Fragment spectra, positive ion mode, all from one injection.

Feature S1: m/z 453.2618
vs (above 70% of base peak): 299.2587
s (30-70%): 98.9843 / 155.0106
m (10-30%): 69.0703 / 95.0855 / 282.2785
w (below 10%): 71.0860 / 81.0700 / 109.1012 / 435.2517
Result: Best ion formula, uncertain: C21H42O8P+. Class: Glycerophospholipids. (p = 0.70). Retention 5.9 min.
Assigned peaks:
  m/z 69.0703 C5H9+
  m/z 71.0860 C5H11+
  m/z 81.0700 C6H9+
  m/z 95.0855 C7H11+
  m/z 98.9843 H4O4P+
  m/z 109.1012 C8H13+
  m/z 155.0106 C3H8O5P+
  m/z 299.2587 C18H35O3+
  m/z 435.2517 C21H40O7P+

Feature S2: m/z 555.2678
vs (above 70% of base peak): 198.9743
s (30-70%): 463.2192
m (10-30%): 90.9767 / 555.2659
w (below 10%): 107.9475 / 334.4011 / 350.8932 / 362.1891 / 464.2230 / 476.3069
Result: Best ion formula, uncertain: C26H45NaO9P+. Another ion of the same compound would help confirm this. Much of the strong signal is not assigned to this ion. Retention 6.6 min.

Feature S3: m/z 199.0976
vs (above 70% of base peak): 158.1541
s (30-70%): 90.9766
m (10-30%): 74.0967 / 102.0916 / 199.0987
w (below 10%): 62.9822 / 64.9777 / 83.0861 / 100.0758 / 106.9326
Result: Unknown. Retention 8.7 min.
